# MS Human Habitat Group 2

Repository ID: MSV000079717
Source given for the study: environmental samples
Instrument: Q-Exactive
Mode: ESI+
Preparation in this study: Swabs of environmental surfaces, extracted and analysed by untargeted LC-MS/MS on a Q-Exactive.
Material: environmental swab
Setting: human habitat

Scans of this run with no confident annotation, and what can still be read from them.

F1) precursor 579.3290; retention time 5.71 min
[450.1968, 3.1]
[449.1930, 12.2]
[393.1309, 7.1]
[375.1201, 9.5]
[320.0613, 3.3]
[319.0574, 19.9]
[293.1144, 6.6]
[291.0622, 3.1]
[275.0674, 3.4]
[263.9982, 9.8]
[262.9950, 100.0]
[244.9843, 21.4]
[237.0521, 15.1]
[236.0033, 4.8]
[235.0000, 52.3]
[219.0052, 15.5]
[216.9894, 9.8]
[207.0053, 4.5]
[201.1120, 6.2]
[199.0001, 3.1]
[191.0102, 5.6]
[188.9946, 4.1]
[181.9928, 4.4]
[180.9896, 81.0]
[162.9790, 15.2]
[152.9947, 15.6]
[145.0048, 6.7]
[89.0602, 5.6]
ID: Tentative composition C28H52O10P+. Confidence 0.67.
Fragment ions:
449.1930 C20H34O9P+
393.1309 C16H26O9P+
293.1144 C12H22O6P+
262.9950 C8H8O8P+
244.9843 C8H6O7P+
237.0521 C8H14O6P+
235.0000 C7H8O7P+
219.0052 C7H8O6P+
216.9894 C7H6O6P+
207.0053 C6H8O6P+
201.1120 C10H17O4+
191.0102 C6H8O5P+
188.9946 C6H6O5P+
180.9896 C4H6O6P+
162.9790 C4H4O5P+
152.9947 C3H6O5P+
145.0048 C5H6O3P+
89.0602 C4H9O2+

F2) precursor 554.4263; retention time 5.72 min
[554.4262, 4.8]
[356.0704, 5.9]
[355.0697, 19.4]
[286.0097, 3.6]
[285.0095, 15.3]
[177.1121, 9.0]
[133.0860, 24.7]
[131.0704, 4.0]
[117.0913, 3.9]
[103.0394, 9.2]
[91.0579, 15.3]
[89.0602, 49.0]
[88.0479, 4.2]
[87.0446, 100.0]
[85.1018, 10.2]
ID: Likely formula C28H56O9 ([M+NH4]+, ion C28H60NO9+). Confidence 0.81.
Fragment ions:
554.4262 precursor
177.1121 C8H17O4+
133.0860 C6H13O3+
131.0704 C6H11O3+
103.0394 C4H7O3+
89.0602 C4H9O2+
87.0446 C4H7O2+
85.1018 C6H13+
Structure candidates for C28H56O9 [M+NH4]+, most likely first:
CCCCCCCCCCCCOCCOCCOCCOCCOCCOCCOCCOC(C)=O (38%)
something else (62%)

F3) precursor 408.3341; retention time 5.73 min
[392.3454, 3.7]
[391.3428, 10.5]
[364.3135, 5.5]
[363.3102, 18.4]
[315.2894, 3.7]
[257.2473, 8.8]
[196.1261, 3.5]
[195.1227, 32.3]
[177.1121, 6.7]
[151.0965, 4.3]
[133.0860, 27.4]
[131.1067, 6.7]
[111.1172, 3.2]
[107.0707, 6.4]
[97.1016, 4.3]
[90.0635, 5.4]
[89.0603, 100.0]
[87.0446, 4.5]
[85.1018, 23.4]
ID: Low-mass fragments fit 133.0860 C6H13O3+, 131.1067 C7H15O2+, 107.0707 C4H11O3+, 89.0603 C4H9O2+, 85.1018 C6H13+. Often a marker: 133.0860 (polyethylene glycol unit), 89.0603 (polyethylene glycol unit); isomers are possible. No formula scored well. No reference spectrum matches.

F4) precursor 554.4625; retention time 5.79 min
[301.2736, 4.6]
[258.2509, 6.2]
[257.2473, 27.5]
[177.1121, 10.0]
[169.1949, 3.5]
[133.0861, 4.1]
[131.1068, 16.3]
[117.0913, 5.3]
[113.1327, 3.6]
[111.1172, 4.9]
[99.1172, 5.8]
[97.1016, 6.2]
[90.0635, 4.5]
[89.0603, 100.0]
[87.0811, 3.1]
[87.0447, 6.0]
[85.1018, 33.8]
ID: Likely formula C29H60O8 ([M+NH4]+, ion C29H64NO8+). Class: Organooxygen compounds. Confidence 0.99.
Fragment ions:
301.2736 C18H37O3+
257.2473 C16H33O2+
131.1068 C7H15O2+
117.0913 C6H13O2+
111.1172 C8H15+
99.1172 C7H15+
97.1016 C7H13+
87.0447 C4H7O2+
85.1018 C6H13+
Structure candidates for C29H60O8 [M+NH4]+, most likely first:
CCCCCCCCCCCCOCCOCCOCCOCCOCCOCCOCCOC(C)C (30%)
CCCCCCCCCCCCOCCOCCOCCOCCOCCOCCOCCOCCC (in silico) (6%)
something else (64%)

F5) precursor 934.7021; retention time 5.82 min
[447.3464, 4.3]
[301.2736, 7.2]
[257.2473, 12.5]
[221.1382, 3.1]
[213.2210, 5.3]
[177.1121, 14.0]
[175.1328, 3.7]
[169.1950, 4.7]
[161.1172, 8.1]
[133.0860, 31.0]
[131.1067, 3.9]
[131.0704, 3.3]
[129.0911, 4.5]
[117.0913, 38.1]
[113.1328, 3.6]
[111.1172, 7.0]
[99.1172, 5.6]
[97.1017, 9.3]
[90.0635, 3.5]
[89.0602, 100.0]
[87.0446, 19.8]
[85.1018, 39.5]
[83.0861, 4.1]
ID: Likely formula C47H96O16 ([M+NH4]+, ion C47H100NO16+). Confidence 0.81.
Fragment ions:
447.3464 C28H47O4+
301.2736 C18H37O3+
257.2473 C16H33O2+
213.2210 C14H29O+
177.1121 C8H17O4+
169.1950 C12H25+
161.1172 C8H17O3+
133.0860 C6H13O3+
129.0911 C7H13O2+
117.0913 C6H13O2+
111.1172 C8H15+
99.1172 C7H15+
97.1017 C7H13+
89.0602 C4H9O2+
87.0446 C4H7O2+
85.1018 C6H13+
83.0861 C6H11+

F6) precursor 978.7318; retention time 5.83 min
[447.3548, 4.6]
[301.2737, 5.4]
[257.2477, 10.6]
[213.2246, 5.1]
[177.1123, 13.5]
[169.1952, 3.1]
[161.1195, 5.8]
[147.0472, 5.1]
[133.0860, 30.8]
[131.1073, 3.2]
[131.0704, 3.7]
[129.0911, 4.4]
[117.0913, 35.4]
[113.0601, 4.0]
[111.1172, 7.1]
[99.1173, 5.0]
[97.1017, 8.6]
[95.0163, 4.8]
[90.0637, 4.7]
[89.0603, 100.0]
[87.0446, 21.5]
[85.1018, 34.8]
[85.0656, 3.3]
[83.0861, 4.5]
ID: Likely formula C49H100O17 ([M+NH4]+, ion C49H104NO17+). Confidence 0.82.
Fragment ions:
301.2737 C18H37O3+
257.2477 C16H33O2+
177.1123 C8H17O4+
133.0860 C6H13O3+
129.0911 C7H13O2+
117.0913 C6H13O2+
111.1172 C8H15+
99.1173 C7H15+
97.1017 C7H13+
89.0603 C4H9O2+
87.0446 C4H7O2+
85.1018 C6H13+
83.0861 C6H11+

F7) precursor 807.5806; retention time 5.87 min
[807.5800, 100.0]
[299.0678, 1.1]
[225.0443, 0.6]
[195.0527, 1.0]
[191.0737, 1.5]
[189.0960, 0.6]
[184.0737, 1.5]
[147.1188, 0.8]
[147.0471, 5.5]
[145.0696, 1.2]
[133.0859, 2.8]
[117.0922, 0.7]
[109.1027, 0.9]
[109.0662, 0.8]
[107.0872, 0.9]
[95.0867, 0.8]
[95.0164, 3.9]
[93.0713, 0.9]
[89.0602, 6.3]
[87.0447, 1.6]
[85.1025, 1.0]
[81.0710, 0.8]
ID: Composition C41H84NaO13+; not identified further. This ion alone may not settle the call.

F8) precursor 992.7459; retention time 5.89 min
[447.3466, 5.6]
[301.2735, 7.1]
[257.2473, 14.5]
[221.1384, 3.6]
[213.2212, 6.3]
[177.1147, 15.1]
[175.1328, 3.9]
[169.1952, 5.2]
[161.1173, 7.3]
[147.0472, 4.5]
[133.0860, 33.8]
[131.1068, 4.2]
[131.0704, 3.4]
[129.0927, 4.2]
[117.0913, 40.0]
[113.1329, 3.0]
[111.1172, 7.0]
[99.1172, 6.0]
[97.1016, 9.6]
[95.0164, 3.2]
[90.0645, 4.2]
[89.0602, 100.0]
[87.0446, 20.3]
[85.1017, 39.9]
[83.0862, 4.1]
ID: [M+NH4]+ of C50H102O17; a weak lead is CCCCCCCCCCCCCCCCCCOCCOCCOCCOCCOCCOCCOCCOCCOCCOCCOCCOCCOCCOCCOCCOCCO or something close to it. Confidence 0.50.
Fragment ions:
447.3466 C28H47O4+
301.2735 C18H37O3+
257.2473 C16H33O2+
213.2212 C14H29O+
177.1147 C11H15NO+•
169.1952 C12H25+
161.1173 C8H17O3+
133.0860 C6H13O3+
131.1068 C7H15O2+
117.0913 C6H13O2+
111.1172 C8H15+
99.1172 C7H15+
97.1016 C7H13+
89.0602 C4H9O2+
87.0446 C4H7O2+
85.1017 C6H13+
83.0862 C6H11+
Structure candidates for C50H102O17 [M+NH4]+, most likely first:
CCCCCCCCCCCCCCCCCCOCCOCCOCCOCCOCCOCCOCCOCCOCCOCCOCCOCCOCCOCCOCCOCCO (50%)
CC(C)CCCCCCCCCCCCCCCOCCOCCOCCOCCOCCOCCOCCOCCOCCOCCOCCOCCOCCOCCOCCOCCO (4%)
something else (46%)

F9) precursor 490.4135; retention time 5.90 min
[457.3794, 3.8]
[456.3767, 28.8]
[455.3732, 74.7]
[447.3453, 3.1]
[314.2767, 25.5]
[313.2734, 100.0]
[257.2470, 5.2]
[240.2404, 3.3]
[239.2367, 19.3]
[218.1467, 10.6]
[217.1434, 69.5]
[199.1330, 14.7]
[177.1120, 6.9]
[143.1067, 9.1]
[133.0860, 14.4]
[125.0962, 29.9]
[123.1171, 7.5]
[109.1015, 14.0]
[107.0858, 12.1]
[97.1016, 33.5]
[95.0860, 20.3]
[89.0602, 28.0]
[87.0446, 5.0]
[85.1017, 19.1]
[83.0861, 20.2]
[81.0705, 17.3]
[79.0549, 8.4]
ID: Low-mass fragments fit 143.1067 C8H15O2+, 133.0860 C6H13O3+, 123.1171 C9H15+, 109.1015 C8H13+, 107.0858 C8H11+, 97.1016 C7H13+, 95.0860 C7H11+, 89.0602 C4H9O2+, 85.1017 C6H13+, 83.0861 C6H11+, 81.0705 C6H9+, 79.0549 C6H7+. Often a marker: 89.0602 (polyethylene glycol unit); isomers are possible. No formula scored well. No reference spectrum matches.

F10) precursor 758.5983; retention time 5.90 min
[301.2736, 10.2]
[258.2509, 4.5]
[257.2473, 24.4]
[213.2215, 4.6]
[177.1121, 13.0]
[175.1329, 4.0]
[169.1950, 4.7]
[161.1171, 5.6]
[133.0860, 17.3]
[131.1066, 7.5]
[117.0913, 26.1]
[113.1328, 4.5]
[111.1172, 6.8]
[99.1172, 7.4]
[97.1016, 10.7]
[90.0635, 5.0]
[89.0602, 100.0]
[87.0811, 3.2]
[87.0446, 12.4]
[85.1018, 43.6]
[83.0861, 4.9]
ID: [M+NH4]+ of C39H80O12; a weak lead is CCCCCCCCCCCCCCCCCOCCOCCOCCOCCOCCOCCOCCOCCOCCOCCOCCO or something close to it. Class: Organooxygen compounds. Confidence 0.52.
Fragment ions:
301.2736 C18H37O3+
257.2473 C16H33O2+
213.2215 C14H29O+
177.1121 C8H17O4+
175.1329 C9H19O3+
169.1950 C12H25+
161.1171 C8H17O3+
133.0860 C6H13O3+
131.1066 C7H15O2+
117.0913 C6H13O2+
113.1328 C8H17+
111.1172 C8H15+
99.1172 C7H15+
97.1016 C7H13+
89.0602 C4H9O2+
87.0446 C4H7O2+
85.1018 C6H13+
83.0861 C6H11+

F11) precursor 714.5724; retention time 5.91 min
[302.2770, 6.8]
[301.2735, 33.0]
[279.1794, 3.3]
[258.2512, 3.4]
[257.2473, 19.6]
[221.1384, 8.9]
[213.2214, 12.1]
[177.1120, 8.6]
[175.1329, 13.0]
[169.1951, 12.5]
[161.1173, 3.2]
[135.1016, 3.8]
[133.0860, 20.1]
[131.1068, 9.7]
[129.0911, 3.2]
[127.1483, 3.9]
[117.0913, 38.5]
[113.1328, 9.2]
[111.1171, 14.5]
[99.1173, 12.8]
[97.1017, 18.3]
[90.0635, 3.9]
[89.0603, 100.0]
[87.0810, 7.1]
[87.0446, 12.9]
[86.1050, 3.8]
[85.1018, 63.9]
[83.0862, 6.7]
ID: [M+NH4]+ of C37H76O11; a weak lead is CCCCCCCCCCCCCCCCCOCCOCCOCCOCCOCCOCCOCCOCCOCCOCCO or something close to it. Class: Organooxygen compounds. Confidence 0.51.
Fragment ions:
301.2735 C18H37O3+
257.2473 C16H33O2+
213.2214 C14H29O+
175.1329 C9H19O3+
169.1951 C12H25+
131.1068 C7H15O2+
117.0913 C6H13O2+
113.1328 C8H17+
111.1171 C8H15+
99.1173 C7H15+
97.1017 C7H13+
87.0810 C5H11O+
87.0446 C4H7O2+
85.1018 C6H13+
83.0862 C6H11+

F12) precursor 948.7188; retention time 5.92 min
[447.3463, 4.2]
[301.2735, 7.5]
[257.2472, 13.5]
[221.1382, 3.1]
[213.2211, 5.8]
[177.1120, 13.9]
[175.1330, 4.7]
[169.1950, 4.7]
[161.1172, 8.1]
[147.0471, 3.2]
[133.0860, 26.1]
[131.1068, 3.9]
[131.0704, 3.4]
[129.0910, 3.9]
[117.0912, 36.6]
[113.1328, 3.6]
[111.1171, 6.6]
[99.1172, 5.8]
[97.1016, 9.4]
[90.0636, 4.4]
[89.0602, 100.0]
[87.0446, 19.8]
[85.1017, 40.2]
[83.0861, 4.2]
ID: Likely formula C48H98O16 ([M+NH4]+, ion C48H102NO16+). Confidence 0.86.
Fragment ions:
447.3463 C28H47O4+
301.2735 C18H37O3+
257.2472 C16H33O2+
213.2211 C14H29O+
177.1120 C8H17O4+
175.1330 C9H19O3+
169.1950 C12H25+
161.1172 C8H17O3+
133.0860 C6H13O3+
117.0912 C6H13O2+
111.1171 C8H15+
99.1172 C7H15+
97.1016 C7H13+
89.0602 C4H9O2+
87.0446 C4H7O2+
85.1017 C6H13+
83.0861 C6H11+
Structure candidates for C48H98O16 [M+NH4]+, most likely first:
CCCCCCCCCCCCCCCCCCOCCOCCOCCOCCOCCOCCOCCOCCOCCOCCOCCOCCOCCOCCOCCO (48%)
something else (52%)

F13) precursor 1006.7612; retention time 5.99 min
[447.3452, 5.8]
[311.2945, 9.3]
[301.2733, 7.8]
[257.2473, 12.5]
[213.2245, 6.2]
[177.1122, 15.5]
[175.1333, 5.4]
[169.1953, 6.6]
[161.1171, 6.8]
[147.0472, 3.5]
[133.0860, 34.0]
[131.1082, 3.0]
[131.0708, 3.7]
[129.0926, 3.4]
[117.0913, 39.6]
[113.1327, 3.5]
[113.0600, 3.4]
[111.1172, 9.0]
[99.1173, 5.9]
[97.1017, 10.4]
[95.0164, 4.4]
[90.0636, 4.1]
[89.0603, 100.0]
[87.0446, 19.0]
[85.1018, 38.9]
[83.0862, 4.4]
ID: Low-mass fragments fit 169.1953 C12H25+, 161.1171 C8H17O3+, 133.0860 C6H13O3+, 117.0913 C6H13O2+, 111.1172 C8H15+, 99.1173 C7H15+, 97.1017 C7H13+, 89.0603 C4H9O2+, 87.0446 C4H7O2+, 85.1018 C6H13+. Often a marker: 133.0860 (polyethylene glycol unit), 89.0603 (polyethylene glycol unit); isomers are possible. No formula scored well. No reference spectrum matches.

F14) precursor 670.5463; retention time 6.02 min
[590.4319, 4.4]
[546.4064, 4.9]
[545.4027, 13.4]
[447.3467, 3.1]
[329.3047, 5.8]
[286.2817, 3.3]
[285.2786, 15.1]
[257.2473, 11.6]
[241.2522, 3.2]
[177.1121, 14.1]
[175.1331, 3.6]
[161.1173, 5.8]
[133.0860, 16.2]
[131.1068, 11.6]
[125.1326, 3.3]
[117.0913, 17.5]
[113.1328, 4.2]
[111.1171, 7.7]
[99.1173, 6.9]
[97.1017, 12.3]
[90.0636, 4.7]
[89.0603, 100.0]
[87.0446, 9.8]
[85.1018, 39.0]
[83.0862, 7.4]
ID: [M+NH4]+ of C35H72O10; a weak lead is CCCCCCCCCCCCCCOCC(C)OCC(C)OCC(C)OCCOCCOCCOCCOCCOCCO or something close to it. Class: Organooxygen compounds. Confidence 0.51.
Fragment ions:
329.3047 C20H41O3+
285.2786 C18H37O2+
257.2473 C16H33O2+
161.1173 C8H17O3+
131.1068 C7H15O2+
117.0913 C6H13O2+
113.1328 C8H17+
111.1171 C8H15+
99.1173 C7H15+
97.1017 C7H13+
87.0446 C4H7O2+
85.1018 C6H13+
83.0862 C6H11+

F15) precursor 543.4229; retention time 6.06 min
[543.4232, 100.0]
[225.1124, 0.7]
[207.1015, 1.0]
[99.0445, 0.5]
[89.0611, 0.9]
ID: Tentative composition C29H60NaO7+. A better scan would help confirm this.

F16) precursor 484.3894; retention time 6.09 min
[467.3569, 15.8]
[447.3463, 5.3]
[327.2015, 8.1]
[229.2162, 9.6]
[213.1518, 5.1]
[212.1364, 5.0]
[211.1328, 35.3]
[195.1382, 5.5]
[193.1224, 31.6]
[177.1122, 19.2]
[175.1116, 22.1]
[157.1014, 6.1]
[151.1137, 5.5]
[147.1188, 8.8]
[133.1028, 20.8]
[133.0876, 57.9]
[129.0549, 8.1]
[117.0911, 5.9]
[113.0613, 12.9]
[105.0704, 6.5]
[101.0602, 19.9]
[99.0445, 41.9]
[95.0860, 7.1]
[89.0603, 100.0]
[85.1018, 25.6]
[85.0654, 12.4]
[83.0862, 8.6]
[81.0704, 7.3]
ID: Low-mass fragments fit 157.1014 C12H13+, 129.0549 C6H9O3+, 117.0911 C6H13O2+, 105.0704 C8H9+, 101.0602 C5H9O2+, 99.0445 C5H7O2+, 95.0860 C7H11+, 89.0603 C4H9O2+, 85.1018 C6H13+, 85.0654 C5H9O+, 83.0862 C6H11+, 81.0704 C6H9+. Often a marker: 89.0603 (polyethylene glycol unit); isomers are possible. No formula scored well. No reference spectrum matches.

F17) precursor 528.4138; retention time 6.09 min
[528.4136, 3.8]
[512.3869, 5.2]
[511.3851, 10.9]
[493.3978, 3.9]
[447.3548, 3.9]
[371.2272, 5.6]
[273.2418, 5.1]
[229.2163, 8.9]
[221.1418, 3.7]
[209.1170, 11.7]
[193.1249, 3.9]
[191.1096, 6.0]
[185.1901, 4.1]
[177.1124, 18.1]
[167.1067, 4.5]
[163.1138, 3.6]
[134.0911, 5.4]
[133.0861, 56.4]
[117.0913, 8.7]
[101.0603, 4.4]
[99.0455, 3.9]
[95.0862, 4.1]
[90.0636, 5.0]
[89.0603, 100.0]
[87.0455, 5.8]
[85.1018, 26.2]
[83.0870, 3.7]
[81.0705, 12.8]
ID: Low-mass fragments fit 133.0861 C6H13O3+, 117.0913 C6H13O2+, 89.0603 C4H9O2+, 85.1018 C6H13+, 81.0705 C6H9+. Often a marker: 133.0861 (polyethylene glycol unit), 89.0603 (polyethylene glycol unit); isomers are possible. No formula scored well. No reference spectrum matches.

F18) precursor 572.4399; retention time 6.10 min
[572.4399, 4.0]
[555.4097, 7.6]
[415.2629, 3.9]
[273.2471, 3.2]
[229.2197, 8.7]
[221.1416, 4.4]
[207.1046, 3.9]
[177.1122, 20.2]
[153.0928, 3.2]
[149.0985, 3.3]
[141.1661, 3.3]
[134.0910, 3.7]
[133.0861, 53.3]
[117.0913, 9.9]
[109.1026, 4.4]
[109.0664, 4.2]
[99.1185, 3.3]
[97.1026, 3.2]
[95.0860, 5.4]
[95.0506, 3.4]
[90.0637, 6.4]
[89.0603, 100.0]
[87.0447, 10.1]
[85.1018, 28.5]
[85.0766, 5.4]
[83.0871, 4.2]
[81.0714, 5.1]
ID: Low-mass fragments fit 133.0861 C6H13O3+, 117.0913 C6H13O2+, 95.0860 C7H11+, 89.0603 C4H9O2+, 87.0447 C4H7O2+, 85.1018 C6H13+, 85.0766 C4H9N2+. Often a marker: 133.0861 (polyethylene glycol unit), 89.0603 (polyethylene glycol unit); isomers are possible. No formula scored well. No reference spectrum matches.

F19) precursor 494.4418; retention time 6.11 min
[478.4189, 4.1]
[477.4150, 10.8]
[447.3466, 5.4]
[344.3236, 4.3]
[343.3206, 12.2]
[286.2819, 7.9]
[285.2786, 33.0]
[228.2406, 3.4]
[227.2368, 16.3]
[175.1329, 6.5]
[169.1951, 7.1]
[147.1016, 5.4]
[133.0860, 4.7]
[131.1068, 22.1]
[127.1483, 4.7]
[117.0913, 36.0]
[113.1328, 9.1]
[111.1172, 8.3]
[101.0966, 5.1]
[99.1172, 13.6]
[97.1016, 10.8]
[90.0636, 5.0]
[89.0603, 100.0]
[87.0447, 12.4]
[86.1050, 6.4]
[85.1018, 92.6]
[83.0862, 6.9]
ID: [M+NH4]+ of C27H56O6; a weak lead is CCCCCCCCCCCCCCOCC(C)OCC(C)OCC(C)OCCOCCO or something close to it. Confidence 0.51.
Fragment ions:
477.4150 C27H57O6+ (NH3 lost)
227.2368 C15H31O+
175.1329 C9H19O3+
169.1951 C12H25+
147.1016 C7H15O3+
131.1068 C7H15O2+
127.1483 C9H19+
117.0913 C6H13O2+
113.1328 C8H17+
111.1172 C8H15+
101.0966 C6H13O+
99.1172 C7H15+
97.1016 C7H13+
87.0447 C4H7O2+
85.1018 C6H13+
83.0862 C6H11+
Structure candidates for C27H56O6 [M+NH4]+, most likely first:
CCCCCCCCCCCCCCOCC(C)OCC(C)OCC(C)OCCOCCO (25%)
CCCCCCCCCCCCCCOCCOCCOCC(C)OCCOCCOCC (in silico) (4%)
something else (71%)
